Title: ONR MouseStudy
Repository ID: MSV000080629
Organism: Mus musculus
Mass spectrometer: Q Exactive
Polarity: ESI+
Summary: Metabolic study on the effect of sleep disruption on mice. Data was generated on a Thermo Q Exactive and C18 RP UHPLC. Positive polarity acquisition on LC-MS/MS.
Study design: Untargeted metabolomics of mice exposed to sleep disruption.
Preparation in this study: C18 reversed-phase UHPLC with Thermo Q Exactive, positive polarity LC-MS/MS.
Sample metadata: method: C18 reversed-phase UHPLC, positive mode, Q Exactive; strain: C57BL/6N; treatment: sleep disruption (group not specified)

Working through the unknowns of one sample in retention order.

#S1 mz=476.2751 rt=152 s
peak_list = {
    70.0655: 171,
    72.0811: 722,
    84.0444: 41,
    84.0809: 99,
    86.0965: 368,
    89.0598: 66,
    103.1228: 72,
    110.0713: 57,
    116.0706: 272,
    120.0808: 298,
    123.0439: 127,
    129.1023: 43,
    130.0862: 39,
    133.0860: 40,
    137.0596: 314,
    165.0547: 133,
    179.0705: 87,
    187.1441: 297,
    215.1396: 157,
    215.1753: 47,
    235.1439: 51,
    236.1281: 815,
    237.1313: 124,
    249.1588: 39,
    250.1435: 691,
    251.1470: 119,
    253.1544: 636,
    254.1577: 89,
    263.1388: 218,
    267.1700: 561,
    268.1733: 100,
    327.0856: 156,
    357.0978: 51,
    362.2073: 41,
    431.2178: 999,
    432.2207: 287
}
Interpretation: Losses from the precursor: C2H7N to 431.2178. Low-mass fragments fit 120.0808 C8H10N+, 116.0706 C5H10NO2+, 103.1228 C5H15N2+, 89.0598 C4H9O2+, 86.0965 C5H12N+, 84.0809 C5H10N+, 72.0811 C4H10N+, 70.0655 C4H8N+. Formula candidates: C25H38N3O6+, score 0.16. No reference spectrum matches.

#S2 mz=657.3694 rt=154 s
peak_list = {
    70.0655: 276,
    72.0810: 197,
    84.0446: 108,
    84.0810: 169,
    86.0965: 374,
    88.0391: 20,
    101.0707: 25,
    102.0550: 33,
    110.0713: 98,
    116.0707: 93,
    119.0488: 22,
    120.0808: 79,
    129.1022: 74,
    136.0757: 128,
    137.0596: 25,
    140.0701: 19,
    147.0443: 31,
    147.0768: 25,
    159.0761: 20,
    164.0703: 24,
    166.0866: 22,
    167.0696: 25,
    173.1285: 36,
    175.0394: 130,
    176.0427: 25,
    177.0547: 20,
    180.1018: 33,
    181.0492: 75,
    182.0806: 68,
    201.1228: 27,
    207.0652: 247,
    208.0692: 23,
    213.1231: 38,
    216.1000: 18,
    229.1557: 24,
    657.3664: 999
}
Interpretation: Low-mass fragments fit 173.1285 C8H17N2O2+, 159.0761 C6H11N2O3+, 120.0808 C8H10N+, 116.0707 C5H10NO2+, 102.0550 C4H8NO2+, 101.0707 C4H9N2O+, 88.0391 C3H6NO2+, 86.0965 C5H12N+, 84.0810 C5H10N+, 84.0446 C4H6NO+, 72.0810 C4H10N+, 70.0655 C4H8N+. No formula scored well. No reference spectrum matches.

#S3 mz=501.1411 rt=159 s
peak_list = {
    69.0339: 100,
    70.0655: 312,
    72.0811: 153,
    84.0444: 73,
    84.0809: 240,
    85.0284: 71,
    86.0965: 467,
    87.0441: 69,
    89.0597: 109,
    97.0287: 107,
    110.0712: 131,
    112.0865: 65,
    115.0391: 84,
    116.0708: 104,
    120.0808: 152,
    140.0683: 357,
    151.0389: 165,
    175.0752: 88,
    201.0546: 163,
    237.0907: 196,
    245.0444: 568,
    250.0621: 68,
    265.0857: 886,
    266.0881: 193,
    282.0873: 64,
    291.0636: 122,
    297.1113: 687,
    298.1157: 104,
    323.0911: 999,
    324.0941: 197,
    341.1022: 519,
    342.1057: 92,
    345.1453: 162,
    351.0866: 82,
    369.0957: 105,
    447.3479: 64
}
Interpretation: Low-mass fragments fit 120.0808 C8H10N+, 116.0708 C5H10NO2+, 115.0391 C5H7O3+, 112.0865 C5H10N3+, 110.0712 C5H8N3+, 97.0287 C5H5O2+, 89.0597 C4H9O2+, 87.0441 C4H7O2+, 86.0965 C5H12N+, 85.0284 C4H5O2+, 84.0809 C5H10N+, 84.0444 C4H6NO+, 72.0811 C4H10N+, 70.0655 C4H8N+, 69.0339 C4H5O+. No formula scored well. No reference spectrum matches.

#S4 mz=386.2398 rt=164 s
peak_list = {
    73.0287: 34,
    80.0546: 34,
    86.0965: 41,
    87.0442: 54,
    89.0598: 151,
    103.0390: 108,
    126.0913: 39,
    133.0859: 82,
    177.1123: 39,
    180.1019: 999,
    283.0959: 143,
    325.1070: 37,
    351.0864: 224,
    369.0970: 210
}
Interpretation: Low-mass fragments fit 103.0390 C4H7O3+, 89.0598 C4H9O2+, 87.0442 C4H7O2+. No formula scored well. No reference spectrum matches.

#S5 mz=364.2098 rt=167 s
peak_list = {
    57.0704: (52, "C4H9+"),
    67.0545: (73, "C5H7+"),
    69.0703: (75, "C5H9+"),
    70.0655: (66, "C4H8N+"),
    72.0812: (62, "C4H10N+"),
    79.0542: (59, "C6H7+"),
    81.0700: (226, "C6H9+"),
    83.0857: (58, "C6H11+"),
    84.0809: (99, "C5H10N+"),
    85.0285: (57, "C4H5O2+"),
    86.0964: (74, "C5H12N+"),
    91.0541: (65, "C7H7+"),
    93.0700: (101, "C7H9+"),
    95.0490: (83, "C6H7O+"),
    95.0856: (88, "C7H11+"),
    99.0805: (202, "C6H11O+"),
    107.0491: (66, "C7H7O+"),
    107.0854: (70, "C8H11+"),
    109.0648: (105, "C7H9O+"),
    119.0856: (53, "C9H11+"),
    121.1010: (78, "C9H13+"),
    123.0803: (81, "C8H11O+"),
    125.0960: (54, "C8H13O+"),
    133.1011: (64, "C10H13+"),
    137.0963: (78, "C9H13O+"),
    149.0964: (54, "C10H13O+"),
    162.0221: 51,
    207.0292: 59,
    241.0750: 52,
    251.1248: (126, "C12H20NaO4+"),
    273.1842: (55, "C18H25O2+ (H6NNaO3 lost)"),
    291.1952: (184, "C18H27O3+ (H4NNaO2 lost)"),
    292.1992: 61,
    293.2109: (57, "C18H29O3+ (H2NNaO2 lost)"),
    346.2000: (241, "C18H29NNaO4+ (H2O lost)"),
    364.2104: (999, "C18H31NNaO5+ (precursor)")
}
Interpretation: Ion C18H31NNaO5+, likely [M+Na]+ of C18H31NO5; structure open. A better scan would help confirm this. Estimated probability 0.90.

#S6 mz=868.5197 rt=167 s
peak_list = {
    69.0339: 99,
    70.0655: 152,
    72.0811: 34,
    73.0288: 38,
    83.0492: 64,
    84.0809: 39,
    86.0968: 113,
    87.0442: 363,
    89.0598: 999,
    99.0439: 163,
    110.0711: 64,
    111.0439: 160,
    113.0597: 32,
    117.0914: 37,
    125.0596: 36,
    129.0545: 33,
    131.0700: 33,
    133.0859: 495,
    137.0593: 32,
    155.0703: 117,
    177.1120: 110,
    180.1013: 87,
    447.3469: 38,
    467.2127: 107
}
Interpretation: Low-mass fragments fit 155.0703 C8H11O3+, 133.0859 C6H13O3+, 110.0711 C5H8N3+, 89.0598 C4H9O2+, 87.0442 C4H7O2+, 86.0968 C5H12N+, 83.0492 C5H7O+, 70.0655 C4H8N+, 69.0339 C4H5O+. No formula scored well. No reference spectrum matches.

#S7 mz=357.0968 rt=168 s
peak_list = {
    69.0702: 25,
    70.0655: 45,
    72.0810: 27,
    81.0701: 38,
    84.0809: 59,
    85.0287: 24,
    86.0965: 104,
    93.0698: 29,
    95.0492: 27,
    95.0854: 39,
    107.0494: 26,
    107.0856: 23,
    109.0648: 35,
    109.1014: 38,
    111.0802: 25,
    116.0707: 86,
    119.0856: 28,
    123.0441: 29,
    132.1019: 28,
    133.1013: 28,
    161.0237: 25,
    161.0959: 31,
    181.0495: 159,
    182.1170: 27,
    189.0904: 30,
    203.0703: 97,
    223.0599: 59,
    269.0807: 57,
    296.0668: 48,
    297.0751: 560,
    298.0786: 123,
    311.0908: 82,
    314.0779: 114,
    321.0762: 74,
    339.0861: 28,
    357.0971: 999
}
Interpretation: Losses from the precursor: 2 H2O to 321.0762, CH2O2 to 311.0908, C2H4O2 to 297.0751. Low-mass fragments fit 133.1013 C10H13+, 123.0441 C7H7O2+, 116.0707 C5H10NO2+, 109.1014 C8H13+, 109.0648 C7H9O+, 95.0854 C7H11+, 93.0698 C7H9+, 86.0965 C5H12N+, 84.0809 C5H10N+, 81.0701 C6H9+, 70.0655 C4H8N+. No formula scored well. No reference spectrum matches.

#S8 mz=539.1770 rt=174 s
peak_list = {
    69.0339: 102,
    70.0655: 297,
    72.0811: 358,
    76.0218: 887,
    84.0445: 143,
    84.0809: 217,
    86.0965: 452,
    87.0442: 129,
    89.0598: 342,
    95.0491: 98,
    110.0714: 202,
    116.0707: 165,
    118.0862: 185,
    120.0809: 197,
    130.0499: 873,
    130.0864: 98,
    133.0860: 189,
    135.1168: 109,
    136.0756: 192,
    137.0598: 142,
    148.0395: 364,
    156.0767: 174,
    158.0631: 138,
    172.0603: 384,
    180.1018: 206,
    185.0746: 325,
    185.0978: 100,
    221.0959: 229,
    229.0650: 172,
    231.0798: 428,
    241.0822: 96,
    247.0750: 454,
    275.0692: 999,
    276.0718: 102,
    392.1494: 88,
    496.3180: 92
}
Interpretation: Low-mass fragments fit 156.0767 C6H10N3O2+, 135.1168 C10H15+, 133.0860 C6H13O3+, 130.0864 C6H12NO2+, 130.0499 C5H8NO3+, 120.0809 C8H10N+, 118.0862 C5H12NO2+, 116.0707 C5H10NO2+, 89.0598 C4H9O2+, 87.0442 C4H7O2+, 86.0965 C5H12N+, 84.0809 C5H10N+, 84.0445 C4H6NO+, 72.0811 C4H10N+, 70.0655 C4H8N+, 69.0339 C4H5O+. No formula scored well. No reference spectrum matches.

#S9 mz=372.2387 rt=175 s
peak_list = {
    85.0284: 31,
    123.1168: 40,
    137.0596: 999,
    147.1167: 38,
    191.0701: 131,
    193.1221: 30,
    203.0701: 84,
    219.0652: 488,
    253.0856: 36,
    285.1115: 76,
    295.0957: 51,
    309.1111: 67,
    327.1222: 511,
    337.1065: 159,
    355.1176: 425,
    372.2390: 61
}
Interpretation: Ion formula probably C19H34NO6+. A better scan would help confirm this. Much of the strong signal is not assigned to this ion.

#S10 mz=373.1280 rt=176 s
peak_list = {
    60.0812: 33,
    85.0285: (61, "C4H5O2+"),
    123.1168: (84, "C9H15+"),
    137.0597: (999, "C8H9O2+"),
    138.0630: 80,
    147.1168: 37,
    191.0702: (126, "C11H11O3+"),
    203.0702: (82, "C12H11O3+"),
    219.0653: (473, "C12H11O4+"),
    220.0686: 60,
    285.1115: (70, "C17H17O4+ (C3H4O3 lost)"),
    295.0956: (55, "C18H15O4+ (C2H6O3 lost)"),
    309.1112: (54, "C19H17O4+ (CH2O2 + H2O lost)"),
    327.1223: (426, "C19H19O5+ (CH2O2 lost)"),
    328.1256: 98,
    337.1066: (149, "C20H17O5+ (2 H2O lost)"),
    338.1100: 36,
    355.1177: (378, "C20H19O6+ (H2O lost)"),
    356.1210: 96,
    373.1286: (66, "C20H21O7+ (precursor)")
}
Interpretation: Ion C20H21O7+, likely [M+H]+ of C20H20O7; structure open. Estimated probability 0.84.

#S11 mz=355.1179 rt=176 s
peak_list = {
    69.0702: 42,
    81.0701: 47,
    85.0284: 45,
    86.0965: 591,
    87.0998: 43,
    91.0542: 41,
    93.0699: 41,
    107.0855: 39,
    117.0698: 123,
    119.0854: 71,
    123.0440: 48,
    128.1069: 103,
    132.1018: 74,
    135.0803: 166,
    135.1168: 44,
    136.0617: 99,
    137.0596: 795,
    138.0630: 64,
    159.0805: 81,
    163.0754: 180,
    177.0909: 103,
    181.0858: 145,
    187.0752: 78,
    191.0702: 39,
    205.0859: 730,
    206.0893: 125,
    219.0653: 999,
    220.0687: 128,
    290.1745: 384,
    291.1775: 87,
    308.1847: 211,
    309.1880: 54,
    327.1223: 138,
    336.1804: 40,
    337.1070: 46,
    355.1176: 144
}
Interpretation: Losses from the precursor: CO to 327.1223. Low-mass fragments fit 119.0854 C9H11+, 117.0698 C9H9+, 86.0965 C5H12N+. No formula scored well. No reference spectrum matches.

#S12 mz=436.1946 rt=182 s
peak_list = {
    67.0546: (222, "C5H7+"),
    69.0703: (227, "C5H9+"),
    70.0655: 657,
    72.0812: 354,
    74.0605: 271,
    79.0545: (204, "C6H7+"),
    81.0700: (557, "C6H9+"),
    83.0858: (244, "C6H11+"),
    84.0809: 801,
    86.0965: 999,
    93.0702: (295, "C7H9+"),
    95.0492: (433, "C6H7O+"),
    95.0856: (514, "C7H11+"),
    97.0651: (267, "C6H9O+"),
    107.0858: (290, "C8H11+"),
    109.0649: (292, "C7H9O+"),
    111.0806: (321, "C7H11O+"),
    116.0706: 543,
    119.0857: (337, "C9H11+"),
    120.0806: 605,
    121.1012: (305, "C9H13+"),
    122.0271: 254,
    123.1172: (255, "C9H15+"),
    131.0859: (270, "C10H11+"),
    133.1012: (290, "C10H13+"),
    135.1168: (261, "C10H15+"),
    137.0598: (244, "C8H9O2+"),
    137.0962: (234, "C9H13O+"),
    147.1165: (232, "C11H15+"),
    159.1171: (243, "C12H15+"),
    166.0863: (598, "C9H12NO2+"),
    180.1021: (396, "C10H14NO2+"),
    199.1078: 418,
    243.1344: 604,
    319.2272: 195,
    417.2222: 524
}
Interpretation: Ion formula C22H30NO8+; adduct and structure open. A better scan would help confirm this. Estimated probability 0.94.

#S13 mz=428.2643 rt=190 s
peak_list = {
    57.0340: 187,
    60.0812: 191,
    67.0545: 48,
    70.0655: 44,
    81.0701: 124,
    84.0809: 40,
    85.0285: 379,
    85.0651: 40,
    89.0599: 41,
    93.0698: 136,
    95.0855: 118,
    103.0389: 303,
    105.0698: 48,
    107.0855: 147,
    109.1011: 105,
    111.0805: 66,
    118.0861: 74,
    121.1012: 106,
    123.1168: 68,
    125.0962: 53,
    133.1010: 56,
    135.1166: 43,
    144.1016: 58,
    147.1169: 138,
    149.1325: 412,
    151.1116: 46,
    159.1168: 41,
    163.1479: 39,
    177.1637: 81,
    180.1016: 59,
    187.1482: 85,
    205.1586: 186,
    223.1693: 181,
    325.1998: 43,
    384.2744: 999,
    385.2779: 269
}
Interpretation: Losses from the precursor: CO2 to 384.2744. Formula candidates: C22H38NO7+, score 0.66. Assuming C22H38NO7+: fragments: 384.2744 C21H38NO5+, 325.1998 C18H29O5+, 223.1693 C14H23O2+, 205.1586 C14H21O+, 187.1482 C14H19+, 180.1016 C10H14NO2+, 177.1637 C13H21+, 159.1168 C12H15+, 151.1116 C10H15O+, 149.1325 C11H17+, 147.1169 C11H15+, 135.1166 C10H15+, 133.1010 C10H13+, 125.0962 C8H13O+, 123.1168 C9H15+, 121.1012 C9H13+, 111.0805 C7H11O+, 109.1011 C8H13+, 107.0855 C8H11+, 105.0698 C8H9+, 103.0389 C4H7O3+, 95.0855 C7H11+, 93.0698 C7H9+, 89.0599 C4H9O2+, 85.0651 C5H9O+, 85.0285 C4H5O2+, 81.0701 C6H9+, 67.0545 C5H7+, 57.0340 C3H5O+. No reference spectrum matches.

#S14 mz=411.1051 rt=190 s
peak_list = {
    60.0812: 218,
    67.0545: (48, "C5H7+"),
    70.0655: 37,
    81.0700: (63, "C6H9+"),
    85.0285: (999, "C4H5O2+"),
    86.0318: 54,
    93.0698: 36,
    95.0855: (81, "C7H11+"),
    96.0444: 31,
    97.1012: 47,
    100.0756: 65,
    107.0854: 39,
    109.1013: 37,
    123.0440: (368, "C7H7O2+"),
    124.0473: 36,
    125.0961: 70,
    144.1019: 49,
    149.0597: (106, "C9H9O2+"),
    163.0753: (111, "C10H11O2+"),
    177.0548: 34,
    189.1118: 101,
    221.1535: 56,
    249.1482: 366,
    250.1515: 92,
    267.1579: 34,
    277.2157: 135,
    279.2315: 98,
    351.1797: 72,
    367.1151: 75,
    392.3278: 45,
    411.1051: (965, "C22H19O8+ (precursor)")
}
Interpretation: Ion formula probably C22H19O8+. A better scan would help confirm this. Estimated probability 0.64.

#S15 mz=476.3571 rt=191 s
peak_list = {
    55.0547: 26,
    60.0812: (233, "C3H10N+"),
    67.0546: (105, "C5H7+"),
    69.0702: (71, "C5H9+"),
    79.0543: 26,
    81.0700: (194, "C6H9+"),
    83.0857: (39, "C6H11+"),
    85.0285: (743, "C4H5O2+"),
    86.0318: 28,
    93.0698: (48, "C7H9+"),
    95.0855: (186, "C7H11+"),
    97.1012: (43, "C7H13+"),
    107.0855: (48, "C8H11+"),
    109.1011: (140, "C8H13+"),
    121.1011: (72, "C9H13+"),
    123.1167: (64, "C9H15+"),
    133.1010: 27,
    135.1167: (52, "C10H15+"),
    137.1323: (31, "C10H17+"),
    139.1116: 25,
    144.1018: (69, "C7H14NO2+"),
    147.1168: 29,
    149.1328: 27,
    161.1325: 26,
    261.2210: (47, "C18H29O+"),
    279.2311: 90,
    476.3579: (999, "C25H50NO7+ (precursor)")
}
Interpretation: A weak lead: CAR 18:0;O3, C25H49NO7, [M+H]+. Estimated probability 0.82.

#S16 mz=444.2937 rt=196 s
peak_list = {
    56.0500: (53, "C3H6N+"),
    57.0340: (71, "C3H5O+"),
    60.0812: (132, "C3H10N+"),
    67.0546: (55, "C5H7+"),
    71.0858: (102, "C5H11+"),
    79.0544: (66, "C6H7+"),
    81.0700: (103, "C6H9+"),
    85.0285: (300, "C4H5O2+"),
    91.0543: (52, "C7H7+"),
    93.0699: (89, "C7H9+"),
    95.0855: (137, "C7H11+"),
    99.0804: (155, "C6H11O+"),
    102.0550: (160, "C4H8NO2+"),
    104.0528: 188,
    107.0855: (104, "C8H11+"),
    109.0648: (126, "C7H9O+"),
    109.1013: (99, "C8H13+"),
    119.0855: (73, "C9H11+"),
    121.1012: (100, "C9H13+"),
    123.0802: (52, "C8H11O+"),
    131.0856: (69, "C10H11+"),
    133.0317: 215,
    133.1011: (60, "C10H13+"),
    135.1167: (72, "C10H15+"),
    144.1017: (66, "C7H14NO2+"),
    149.0960: (55, "C10H13O+"),
    150.0584: 320,
    151.0750: (74, "C9H11O2+"),
    155.1067: (76, "C9H15O2+"),
    201.1633: (54, "C15H21+"),
    219.1742: (52, "C15H23O+"),
    223.1695: (121, "C14H23O2+"),
    253.1068: 171,
    367.2123: (60, "C20H31O6+ (C3H11NO lost)"),
    426.2851: (107, "C23H40NO6+ (H2O lost)"),
    444.2959: (999, "C23H42NO7+ (precursor)")
}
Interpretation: Ion formula probably C23H42NO7+. A better scan would help confirm this. Estimated probability 0.73.
